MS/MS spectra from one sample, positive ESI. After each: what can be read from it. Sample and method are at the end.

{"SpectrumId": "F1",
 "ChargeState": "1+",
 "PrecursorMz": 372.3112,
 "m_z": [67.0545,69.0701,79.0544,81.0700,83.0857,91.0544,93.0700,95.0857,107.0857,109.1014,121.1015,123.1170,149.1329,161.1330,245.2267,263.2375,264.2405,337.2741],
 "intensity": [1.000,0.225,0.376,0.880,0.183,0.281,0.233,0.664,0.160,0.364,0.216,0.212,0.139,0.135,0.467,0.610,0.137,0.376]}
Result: Mass differences fit H2O + NH3 to 337.2741. A weak lead: MG 18:2, C21H38O4, [M+NH4]+. RT = 4.2 min Energy setting: 53.

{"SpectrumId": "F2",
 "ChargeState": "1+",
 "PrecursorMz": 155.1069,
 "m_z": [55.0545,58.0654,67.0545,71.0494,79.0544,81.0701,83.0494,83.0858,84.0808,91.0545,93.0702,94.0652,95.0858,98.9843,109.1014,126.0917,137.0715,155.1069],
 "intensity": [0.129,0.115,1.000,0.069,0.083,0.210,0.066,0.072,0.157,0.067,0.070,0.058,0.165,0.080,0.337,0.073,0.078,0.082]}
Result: Mass differences fit CH2O2 to 109.1014, C2H4O2 to 95.0858. Small ions: 126.0917 C7H12NO+, 109.1014 C8H13+, 95.0858 C7H11+, 84.0808 C5H10N+, 81.0701 C6H9+, 79.0544 C6H7+, 67.0545 C5H7+, 55.0545 C4H7+. Possible markers: 84.0808 (lysine or pipecolate immonium). RT = 4.3 min Energy setting: 53.

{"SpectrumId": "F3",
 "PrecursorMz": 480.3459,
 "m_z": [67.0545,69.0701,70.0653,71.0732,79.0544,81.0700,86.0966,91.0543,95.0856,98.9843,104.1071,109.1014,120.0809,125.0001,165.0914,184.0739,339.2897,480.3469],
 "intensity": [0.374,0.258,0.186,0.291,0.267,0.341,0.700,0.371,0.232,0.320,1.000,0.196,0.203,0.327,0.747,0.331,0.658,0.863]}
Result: Fragment formulas: 339.2897 C21H39O3+, 165.0914 C10H13O2+, 104.1071 C5H14NO+, 91.0543 C7H7+, 86.0966 C5H12N+, 67.0545 C5H7+. A weak lead: LPC O-16:1, C24H50NO6P, [M+H]+. The spectrum may be mixed. RT = 4.1 min Energy setting: 53.

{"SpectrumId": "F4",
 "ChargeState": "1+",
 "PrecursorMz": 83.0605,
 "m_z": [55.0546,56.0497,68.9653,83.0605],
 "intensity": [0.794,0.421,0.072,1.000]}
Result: Mass differences fit HCN to 56.0497. C4H7N2+; most likely C4H6N2 as [M+H]+. No structure assigned. RT = 4.1 min Energy setting: 53.

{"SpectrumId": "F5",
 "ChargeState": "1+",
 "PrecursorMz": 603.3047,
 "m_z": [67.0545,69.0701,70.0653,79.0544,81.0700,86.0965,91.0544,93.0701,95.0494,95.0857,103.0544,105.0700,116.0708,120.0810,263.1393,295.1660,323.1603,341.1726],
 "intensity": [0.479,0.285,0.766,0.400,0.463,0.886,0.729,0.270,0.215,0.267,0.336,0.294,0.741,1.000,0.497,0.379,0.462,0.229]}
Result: Small ions: 120.0810 C8H10N+, 116.0708 C5H10NO2+, 91.0544 C7H7+, 86.0965 C5H12N+, 81.0700 C6H9+, 79.0544 C6H7+, 70.0653 C4H8N+, 67.0545 C5H7+. Possible markers: 120.0810 (phenylalanine immonium), 91.0544 (benzyl or tropylium), 86.0965 (leucine or isoleucine immonium). Tentative formulas, best first: C33H44N2NaO7+ 0.17. RT = 4.1 min Energy setting: 53.

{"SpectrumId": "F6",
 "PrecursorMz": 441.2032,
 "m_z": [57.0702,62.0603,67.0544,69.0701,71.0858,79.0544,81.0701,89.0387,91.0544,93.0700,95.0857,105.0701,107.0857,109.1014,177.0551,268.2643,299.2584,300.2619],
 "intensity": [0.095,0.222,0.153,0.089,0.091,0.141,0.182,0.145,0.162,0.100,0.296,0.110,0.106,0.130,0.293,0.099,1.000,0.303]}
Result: Small ions: 109.1014 C8H13+, 95.0857 C7H11+, 91.0544 C7H7+, 89.0387 C7H5+, 81.0701 C6H9+, 79.0544 C6H7+, 67.0544 C5H7+, 62.0603 C2H8NO+. Possible markers: 91.0544 (benzyl or tropylium). The spectrum may be mixed. RT = 4.2 min Energy setting: 53.

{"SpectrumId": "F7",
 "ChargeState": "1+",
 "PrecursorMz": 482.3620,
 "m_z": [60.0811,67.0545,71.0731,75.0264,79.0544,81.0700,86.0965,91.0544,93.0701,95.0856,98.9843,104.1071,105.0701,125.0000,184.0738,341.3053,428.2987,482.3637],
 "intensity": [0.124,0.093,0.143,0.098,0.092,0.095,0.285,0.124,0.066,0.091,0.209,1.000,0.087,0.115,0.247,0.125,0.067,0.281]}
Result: Small ions: 104.1071 C5H14NO+, 95.0856 C7H11+, 91.0544 C7H7+, 86.0965 C5H12N+, 81.0700 C6H9+, 79.0544 C6H7+, 67.0545 C5H7+, 60.0811 C3H10N+. Possible markers: 104.1071 (choline). Tentative formulas, best first: C24H53NO6P+ 0.64. Top candidate: [M+H]+ of C24H52NO6P. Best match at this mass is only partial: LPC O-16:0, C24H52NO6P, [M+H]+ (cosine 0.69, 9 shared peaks). RT = 4.3 min Energy setting: 53.

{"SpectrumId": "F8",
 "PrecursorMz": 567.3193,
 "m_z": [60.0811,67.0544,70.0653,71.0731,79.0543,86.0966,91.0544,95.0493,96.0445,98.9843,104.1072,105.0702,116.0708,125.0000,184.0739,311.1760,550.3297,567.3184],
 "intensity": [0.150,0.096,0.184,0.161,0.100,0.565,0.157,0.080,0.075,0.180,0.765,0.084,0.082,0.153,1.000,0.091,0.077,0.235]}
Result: Small ions: 105.0702 C8H9+, 104.1072 C5H14NO+, 91.0544 C7H7+, 86.0966 C5H12N+, 79.0543 C6H7+, 70.0653 C4H8N+, 67.0544 C5H7+, 60.0811 C3H10N+. Possible markers: 104.1072 (choline), 91.0544 (benzyl or tropylium), 70.0653 (proline immonium). RT = 4.4 min Energy setting: 53.

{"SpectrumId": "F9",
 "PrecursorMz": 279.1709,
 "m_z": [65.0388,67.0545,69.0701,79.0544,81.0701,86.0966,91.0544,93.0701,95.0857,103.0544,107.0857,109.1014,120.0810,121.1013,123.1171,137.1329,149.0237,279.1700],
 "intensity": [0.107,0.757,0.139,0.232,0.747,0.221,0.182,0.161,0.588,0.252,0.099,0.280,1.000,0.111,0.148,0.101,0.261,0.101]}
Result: Tentative formulas, best first: C15H23N2O3+ 0.82. Top candidate: [M+H]+ of C15H22N2O3. If C15H23N2O3+: main product ions: 149.0237 C8H5O3+, 120.0810 C8H10N+, 109.1014 C8H13+, 95.0857 C7H11+, 81.0701 C6H9+, 67.0545 C5H7+. The spectrum may be mixed. RT = 4.2 min Energy setting: 53.

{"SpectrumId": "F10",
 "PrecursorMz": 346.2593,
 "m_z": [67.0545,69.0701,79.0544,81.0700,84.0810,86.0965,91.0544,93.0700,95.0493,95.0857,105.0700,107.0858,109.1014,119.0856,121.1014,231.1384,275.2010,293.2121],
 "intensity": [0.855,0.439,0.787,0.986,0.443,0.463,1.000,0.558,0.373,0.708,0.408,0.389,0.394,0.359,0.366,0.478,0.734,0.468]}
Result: Ion formula probably C18H36NO5+. RT = 4.4 min Energy setting: 53.

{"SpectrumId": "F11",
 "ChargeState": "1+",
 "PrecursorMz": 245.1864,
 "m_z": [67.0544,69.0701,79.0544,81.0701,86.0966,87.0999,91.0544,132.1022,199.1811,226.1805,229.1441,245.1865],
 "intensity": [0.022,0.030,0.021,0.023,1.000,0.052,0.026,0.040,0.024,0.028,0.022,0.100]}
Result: Main product ions: 132.1022 C6H14NO2+, 86.0966 C5H12N+. [M+H]+ of C12H24N2O3; a weak lead is H-Leu-Ile-OH, CCC(C)C(NC(=O)C(N)CC(C)C)C(=O)O or something close to it. RT = 4.4 min Energy setting: 53.
Structure candidates for C12H24N2O3 [M+H]+, most likely first: 6% Isoleucylisoleucine, CCC(C)C(N)C(=O)NC(C(=O)O)C(C)CC; 5% Leucylleucine, CC(C)CC(N)C(=O)NC(CC(C)C)C(=O)O; 5% H-Leu-Ile-OH, CCC(C)C(NC(=O)C(N)CC(C)C)C(=O)O; 4% H-Ile-Leu-OH, CCC(C)C(N)C(=O)NC(CC(C)C)C(=O)O; 80% something else

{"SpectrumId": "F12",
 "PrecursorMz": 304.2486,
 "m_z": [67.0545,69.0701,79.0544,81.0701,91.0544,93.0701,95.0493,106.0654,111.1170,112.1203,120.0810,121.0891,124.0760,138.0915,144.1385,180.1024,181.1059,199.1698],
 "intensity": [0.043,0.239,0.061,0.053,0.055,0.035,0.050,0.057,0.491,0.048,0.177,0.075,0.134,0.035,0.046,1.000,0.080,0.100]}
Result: Ion formula probably C16H34NO4+. This spectrum alone may not be enough to confirm it. RT = 4.4 min Energy setting: 53.
Structure candidates for C16H30O4 [M+NH4]+, most likely first: 12% 2,2,4-Trimethyl-1,3-pentadienol diisobutyrate, CC(C)C(=O)OCC(C)(C)C(OC(=O)C(C)C)C(C)C; 88% something else

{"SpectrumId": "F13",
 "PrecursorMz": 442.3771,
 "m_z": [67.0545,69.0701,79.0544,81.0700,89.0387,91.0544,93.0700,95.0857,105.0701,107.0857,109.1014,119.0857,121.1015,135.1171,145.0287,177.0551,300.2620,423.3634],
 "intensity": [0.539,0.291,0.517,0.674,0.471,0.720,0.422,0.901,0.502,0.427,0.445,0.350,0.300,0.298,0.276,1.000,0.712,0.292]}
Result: Small ions: 109.1014 C8H13+, 105.0701 C8H9+, 95.0857 C7H11+, 91.0544 C7H7+, 89.0387 C7H5+, 81.0700 C6H9+, 79.0544 C6H7+, 67.0545 C5H7+. Possible markers: 91.0544 (benzyl or tropylium). The spectrum may be mixed. RT = 4.2 min Energy setting: 53.

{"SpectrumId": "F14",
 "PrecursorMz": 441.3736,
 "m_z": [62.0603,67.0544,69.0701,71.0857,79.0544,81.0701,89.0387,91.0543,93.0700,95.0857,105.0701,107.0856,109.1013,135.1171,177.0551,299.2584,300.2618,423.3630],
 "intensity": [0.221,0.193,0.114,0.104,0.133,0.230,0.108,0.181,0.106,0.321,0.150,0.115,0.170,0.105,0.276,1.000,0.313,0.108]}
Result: Peaks explained: 95.0857 C7H11+, 91.0543 C7H7+, 81.0701 C6H9+, 67.0544 C5H7+. Ion formula probably C30H49O2+. The spectrum may be mixed. RT = 4.4 min Energy setting: 53.

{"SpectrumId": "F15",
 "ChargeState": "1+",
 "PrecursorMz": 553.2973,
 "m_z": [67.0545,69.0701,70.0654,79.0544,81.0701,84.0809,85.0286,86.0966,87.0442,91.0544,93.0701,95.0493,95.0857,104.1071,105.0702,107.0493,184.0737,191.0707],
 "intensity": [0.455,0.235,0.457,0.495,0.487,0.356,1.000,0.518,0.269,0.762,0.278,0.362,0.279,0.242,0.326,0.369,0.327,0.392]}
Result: Small ions: 107.0493 C7H7O+, 91.0544 C7H7+, 86.0966 C5H12N+, 85.0286 C4H5O2+, 81.0701 C6H9+, 79.0544 C6H7+, 70.0654 C4H8N+, 67.0545 C5H7+. Possible markers: 91.0544 (benzyl or tropylium), 70.0654 (proline immonium). RT = 4.3 min Energy setting: 53.

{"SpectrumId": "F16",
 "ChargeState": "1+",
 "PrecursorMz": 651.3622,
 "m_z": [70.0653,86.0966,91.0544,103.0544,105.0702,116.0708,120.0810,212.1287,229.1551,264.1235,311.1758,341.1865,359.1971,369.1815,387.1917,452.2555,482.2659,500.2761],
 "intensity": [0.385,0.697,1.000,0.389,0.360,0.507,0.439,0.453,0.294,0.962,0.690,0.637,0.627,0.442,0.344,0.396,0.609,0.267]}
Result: Fragments: 264.1235 C14H18NO4+, 91.0544 C7H7+, 86.0966 C5H12N+. Ion formula probably C32H51N4O10+. RT = 4.3 min Energy setting: 53.

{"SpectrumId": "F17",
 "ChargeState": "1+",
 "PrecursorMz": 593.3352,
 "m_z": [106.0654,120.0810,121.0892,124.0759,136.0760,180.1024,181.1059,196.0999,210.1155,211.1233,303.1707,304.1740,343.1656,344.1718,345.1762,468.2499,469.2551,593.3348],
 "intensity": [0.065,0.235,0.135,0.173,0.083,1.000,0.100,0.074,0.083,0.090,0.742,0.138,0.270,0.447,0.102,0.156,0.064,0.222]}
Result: [M+H]+ of C33H44N4O6; a weak lead is Urobilinogen, CCC1=C(C)C(Cc2[nH]c(Cc3[nH]c(CC4NC(=O)C(C)=C4CC)c(C)c3CCC(=O)O)c(CCC(=O)O)c2C)NC1=O or something close to it. RT = 4.4 min Energy setting: 53.
Structure candidates for C33H44N4O6 [M+H]+, most likely first: 39% Urobilinogen, CCC1=C(C)C(Cc2[nH]c(Cc3[nH]c(CC4NC(=O)C(C)=C4CC)c(C)c3CCC(=O)O)c(CCC(=O)O)c2C)NC1=O; 6% CCC1=C(C)C(Cc2[nH]c(Cc3[nH]c(CC4NC(=O)C(CC)=C4C)c(C)c3CCC(=O)O)c(CCC(=O)O)c2C)NC1=O; 55% something else

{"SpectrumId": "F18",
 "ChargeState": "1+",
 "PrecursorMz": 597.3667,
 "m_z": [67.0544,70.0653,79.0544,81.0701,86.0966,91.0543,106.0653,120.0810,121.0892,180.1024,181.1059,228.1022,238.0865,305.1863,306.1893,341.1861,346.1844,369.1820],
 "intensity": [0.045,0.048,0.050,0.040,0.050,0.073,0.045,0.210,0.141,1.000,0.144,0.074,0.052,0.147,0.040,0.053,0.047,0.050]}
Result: Fragments: 305.1863 C17H25N2O3+, 180.1024 C10H14NO2+, 120.0810 C8H10N+. Ion formula probably C33H49N4O6+. RT = 4.2 min Energy setting: 53.

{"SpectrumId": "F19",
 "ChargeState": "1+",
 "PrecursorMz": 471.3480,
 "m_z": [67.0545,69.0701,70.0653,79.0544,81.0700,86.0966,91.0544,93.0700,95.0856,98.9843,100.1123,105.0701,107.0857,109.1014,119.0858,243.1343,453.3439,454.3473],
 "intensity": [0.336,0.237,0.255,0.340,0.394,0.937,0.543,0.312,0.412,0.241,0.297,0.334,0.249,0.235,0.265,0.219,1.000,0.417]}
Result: Small ions: 105.0701 C8H9+, 95.0856 C7H11+, 93.0700 C7H9+, 91.0544 C7H7+, 86.0966 C5H12N+, 81.0700 C6H9+, 79.0544 C6H7+, 67.0545 C5H7+. Possible markers: 91.0544 (benzyl or tropylium), 86.0966 (leucine or isoleucine immonium). RT = 4.4 min Energy setting: 53.

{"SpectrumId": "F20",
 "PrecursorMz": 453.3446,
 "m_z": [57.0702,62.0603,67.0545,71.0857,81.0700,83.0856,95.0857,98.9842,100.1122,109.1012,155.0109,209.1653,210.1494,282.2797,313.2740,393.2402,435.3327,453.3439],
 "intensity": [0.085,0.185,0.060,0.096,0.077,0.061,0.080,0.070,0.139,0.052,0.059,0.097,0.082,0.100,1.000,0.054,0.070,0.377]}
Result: C24H45N4O4+; most likely C24H44N4O4 as [M+H]+. No structure assigned. RT = 4.1 min Energy setting: 53.
Structure candidates for C24H44N4O4 [M+H]+, most likely first: 18% O=C1CCCCC(=O)NCCCCCCNC(=O)CCCCC(=O)NCCCCCCN1; 82% something else

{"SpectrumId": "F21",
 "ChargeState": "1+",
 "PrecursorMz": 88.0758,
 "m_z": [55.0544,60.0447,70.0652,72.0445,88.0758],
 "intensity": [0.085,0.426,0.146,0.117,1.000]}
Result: Mass differences fit H2O to 70.0652, C2H4 to 60.0447. C4H10NO+; most likely C4H9NO as [M+H]+. No structure assigned. RT = 4.2 min Energy setting: 53.
Structure candidates for C4H9NO [M+H]+, most likely first: 28% butanal oxime, CCCC=NO; 7% Butyramide, CCCC(N)=O; 3% [(2S,3S)-3-methylaziridin-2-yl]methanol, CC1NC1CO (in silico); 62% something else

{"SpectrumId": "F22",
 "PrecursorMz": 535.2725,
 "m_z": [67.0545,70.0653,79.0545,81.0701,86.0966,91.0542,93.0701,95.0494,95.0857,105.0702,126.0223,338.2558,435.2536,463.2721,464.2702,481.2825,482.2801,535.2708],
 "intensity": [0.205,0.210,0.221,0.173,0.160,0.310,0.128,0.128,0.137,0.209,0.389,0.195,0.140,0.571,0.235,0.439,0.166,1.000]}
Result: Ion formula probably C21H39N6O10+. This spectrum alone may not be enough to confirm it. RT = 4.5 min Energy setting: 53.

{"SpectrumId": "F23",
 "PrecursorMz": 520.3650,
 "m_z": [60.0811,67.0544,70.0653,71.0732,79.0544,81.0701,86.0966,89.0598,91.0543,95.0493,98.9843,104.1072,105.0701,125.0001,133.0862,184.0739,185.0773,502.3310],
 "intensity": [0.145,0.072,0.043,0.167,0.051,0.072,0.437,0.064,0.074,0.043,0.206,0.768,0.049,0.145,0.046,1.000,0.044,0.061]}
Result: Tentative formulas, best first: C30H50NO6+ 0.57. If C30H50NO6+: fragments: 91.0543 C7H7+, 81.0701 C6H9+, 67.0544 C5H7+. The spectrum may be mixed. RT = 4.1 min Energy setting: 53.

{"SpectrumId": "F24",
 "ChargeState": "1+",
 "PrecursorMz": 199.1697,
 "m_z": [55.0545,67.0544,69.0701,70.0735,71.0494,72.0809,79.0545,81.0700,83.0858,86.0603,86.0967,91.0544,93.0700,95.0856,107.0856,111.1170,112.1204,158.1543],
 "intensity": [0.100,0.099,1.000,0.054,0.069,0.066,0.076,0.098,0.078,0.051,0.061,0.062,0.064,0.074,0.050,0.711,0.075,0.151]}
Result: C12H23O2+; most likely C12H22O2 as [M+H]+. No structure assigned. RT = 4.3 min Energy setting: 53.

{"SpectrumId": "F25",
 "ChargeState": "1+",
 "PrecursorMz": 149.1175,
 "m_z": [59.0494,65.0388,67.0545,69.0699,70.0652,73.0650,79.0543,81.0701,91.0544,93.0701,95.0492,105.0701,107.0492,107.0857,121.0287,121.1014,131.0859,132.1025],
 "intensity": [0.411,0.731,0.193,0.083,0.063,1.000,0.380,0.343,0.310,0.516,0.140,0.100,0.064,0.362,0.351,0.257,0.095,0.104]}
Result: C7H17O3+; most likely C7H16O3 as [M+H]+. No structure assigned. Likely class: Organooxygen compounds. The spectrum may be mixed. RT = 4.2 min Energy setting: 53.

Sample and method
Study organism: Mus musculus
Instrument: Thermo Q Exactive Orbitrap
Study design: Germ-free NOD mice were colonized with stool microbiota from human trial participants who did or did not respond to short-chain fatty acid biotherapy. Stool metabolomes of the pups were compared between mice receiving responder and non-responder microbiota.
Sample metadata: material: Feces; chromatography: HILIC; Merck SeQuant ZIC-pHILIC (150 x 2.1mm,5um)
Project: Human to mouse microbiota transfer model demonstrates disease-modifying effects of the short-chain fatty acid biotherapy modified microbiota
